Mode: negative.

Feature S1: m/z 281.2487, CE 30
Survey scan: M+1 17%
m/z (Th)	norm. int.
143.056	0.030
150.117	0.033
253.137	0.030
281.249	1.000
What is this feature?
Best ion formula, uncertain: C18H33O2-. May be an in-source fragment. Elutes at 6.3 min.

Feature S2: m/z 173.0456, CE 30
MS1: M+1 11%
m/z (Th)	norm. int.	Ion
59.014	0.109	C2H3O2- (loss of C5H6O3)
73.100	0.098
85.030	0.462	C4H5O2- (loss of C3H4O3)
85.066	0.218	C5H9O- (loss of C2O4)
101.025	0.211	C4H5O3- (loss of C3H4O2)
111.045	0.750	C6H7O2- (loss of CH2O3)
129.020	0.391	C5H5O4- (loss of C2H4O)
129.056	0.747	C6H9O3- (loss of CO2)
136.864	0.160
145.051	0.101	C6H9O4- (loss of CO)
154.948	1.000
173.045	0.792	precursor
What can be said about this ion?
C7H9O5-; most likely C7H10O5 as [M-H]-. No structure assigned. Confidence 0.98. Elutes at 6.3 min.
Structure candidates for C7H10O5 [M-H]-, most likely first: 2-Oxoheptanedioic acid, O=C(O)CCCCC(=O)C(=O)O 30%; C=C(C(=O)O)C(O)CCC(=O)O (in silico) 5%; 2-(2-oxoethyl)pentanedioic acid, O=CCC(CCC(=O)O)C(=O)O 4%; O=C(O)CCC1OC(=O)CC1O (in silico) 3%; not listed 58%

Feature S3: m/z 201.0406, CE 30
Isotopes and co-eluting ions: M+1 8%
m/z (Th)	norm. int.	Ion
59.014	0.152	C2H3O2- (loss of C6H6O4)
111.009	0.817	C5H3O3- (loss of C3H6O3)
125.121	0.102
201.041	1.000	precursor
What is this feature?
C8H9O6-; most likely C8H10O6 as [M-H]-. No structure assigned. Confidence 0.72. Elutes at 6.3 min.
Structure candidates for C8H10O6 [M-H]-, most likely first: [5-(2-hydroxyethyl)-2-oxo-1,3-dioxol-4-yl]methyl acetate, CC(=O)OCc1oc(=O)oc1CCO 37%; 2-[2-(2-ethoxy-2-oxoethyl)-3-oxooxiran-2-yl]acetic acid, CCOC(=O)CC1(CC(=O)O)OC1=O 13%; 2-(1,2-dihydroxypropyl)-1,3-dioxepine-4,7-dione, CC(O)C(O)C1OC(=O)C=CC(=O)O1 9%; not listed 41%

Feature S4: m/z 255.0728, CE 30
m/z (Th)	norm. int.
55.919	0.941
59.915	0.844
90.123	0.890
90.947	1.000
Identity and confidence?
Best ion formula, uncertain: C8H15O9-. The spectrum may be mixed. Elutes at 6.3 min.

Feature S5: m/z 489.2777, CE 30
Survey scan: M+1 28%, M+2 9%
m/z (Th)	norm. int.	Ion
82.051	0.032
178.923	0.032
283.111	1.000	C14H20O4P-
283.149	0.062
284.115	0.037
425.178	0.039
What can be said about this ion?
C28H42O5P-; most likely C28H43O5P as [M-H]-. No structure assigned. A better scan would help confirm this. Confidence 0.72. Elutes at 6.3 min.

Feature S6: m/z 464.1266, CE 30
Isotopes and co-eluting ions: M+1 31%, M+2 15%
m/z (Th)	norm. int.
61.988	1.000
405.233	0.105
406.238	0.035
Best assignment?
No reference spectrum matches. Ranked ion formulas (unconfirmed): C27H18N3O5-, score 0.27. Elutes at 6.3 min.

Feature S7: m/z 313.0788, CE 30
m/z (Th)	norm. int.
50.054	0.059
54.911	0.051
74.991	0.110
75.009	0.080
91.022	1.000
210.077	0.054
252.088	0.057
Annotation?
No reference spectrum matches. Ranked ion formulas (unconfirmed): C11H21O6S2-, score 0.14. Elutes at 6.3 min.

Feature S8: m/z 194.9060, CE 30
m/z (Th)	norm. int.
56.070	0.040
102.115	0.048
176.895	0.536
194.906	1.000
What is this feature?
Reads as inorganic or metal-containing ion. A better scan would help confirm this. Confidence 0.78. Elutes at 6.3 min.

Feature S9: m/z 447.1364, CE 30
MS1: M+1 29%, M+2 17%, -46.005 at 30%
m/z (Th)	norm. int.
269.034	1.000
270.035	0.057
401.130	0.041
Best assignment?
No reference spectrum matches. Ranked ion formulas (unconfirmed): C25H20FN2O5-, score 0.18. Elutes at 6.3 min.

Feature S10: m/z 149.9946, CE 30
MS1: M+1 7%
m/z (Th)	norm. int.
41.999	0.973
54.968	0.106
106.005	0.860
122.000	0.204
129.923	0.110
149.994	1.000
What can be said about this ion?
C5N3O3-; most likely C5HN3O3 as [M-H]-. No structure assigned. Elutes at 6.3 min.

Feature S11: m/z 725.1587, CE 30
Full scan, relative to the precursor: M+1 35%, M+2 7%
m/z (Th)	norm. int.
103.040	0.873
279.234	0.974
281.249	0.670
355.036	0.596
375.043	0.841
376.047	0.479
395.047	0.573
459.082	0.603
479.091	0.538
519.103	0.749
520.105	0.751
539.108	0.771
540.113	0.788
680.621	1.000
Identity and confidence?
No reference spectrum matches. No confident formula. Elutes at 6.3 min.

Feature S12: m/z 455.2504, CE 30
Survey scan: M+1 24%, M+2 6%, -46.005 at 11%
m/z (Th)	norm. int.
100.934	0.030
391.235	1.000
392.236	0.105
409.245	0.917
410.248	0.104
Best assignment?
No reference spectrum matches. No confident formula. Losses from the precursor: CH2O2 to 409.245, CH2O2 + H2O to 391.235. Elutes at 6.3 min.

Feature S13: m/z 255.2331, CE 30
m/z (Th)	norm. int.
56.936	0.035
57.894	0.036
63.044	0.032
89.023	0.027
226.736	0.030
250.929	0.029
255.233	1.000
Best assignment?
Best ion formula, uncertain: C16H31O2-. The spectrum may be mixed. Elutes at 6.3 min.

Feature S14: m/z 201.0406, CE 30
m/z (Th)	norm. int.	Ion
59.014	0.144	C2H3O2- (loss of C6H6O4)
61.088	0.118
111.009	0.741	C5H3O3- (loss of C3H6O3)
125.963	0.123
201.041	1.000	precursor
Best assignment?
C8H9O6-; most likely C8H10O6 as [M-H]-. No structure assigned. Confidence 0.71. Elutes at 6.3 min.
Structure candidates for C8H10O6 [M-H]-, most likely first: [5-(2-hydroxyethyl)-2-oxo-1,3-dioxol-4-yl]methyl acetate, CC(=O)OCc1oc(=O)oc1CCO 40%; 2-[2-(2-ethoxy-2-oxoethyl)-3-oxooxiran-2-yl]acetic acid, CCOC(=O)CC1(CC(=O)O)OC1=O 14%; 2-(1,2-dihydroxypropyl)-1,3-dioxepine-4,7-dione, CC(O)C(O)C1OC(=O)C=CC(=O)O1 8%; not listed 38%

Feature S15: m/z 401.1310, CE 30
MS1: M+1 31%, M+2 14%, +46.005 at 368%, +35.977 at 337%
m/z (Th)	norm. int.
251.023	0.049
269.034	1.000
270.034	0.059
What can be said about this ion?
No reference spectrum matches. Ranked ion formulas (unconfirmed): C15H21N4O9-, score 0.09. Elutes at 6.3 min.

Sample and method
Acquired on: Thermo Orbitrap Exploris 120
Preparation in this study: Milk culture extracted with methanol and methyl tert-butyl ether, filtered 0.22 um; reversed-phase UHPLC (HSS T3) on Orbitrap, full scan m/z 70-1050, positive and negative ESI; Compound Discoverer.
Sample metadata: treatment: thermophilic isolate inoculated, 55 C for 48 hours; material: sterilized milk culture; strain: isolate ER1; group: thermophile; method: negative ion mode
Project: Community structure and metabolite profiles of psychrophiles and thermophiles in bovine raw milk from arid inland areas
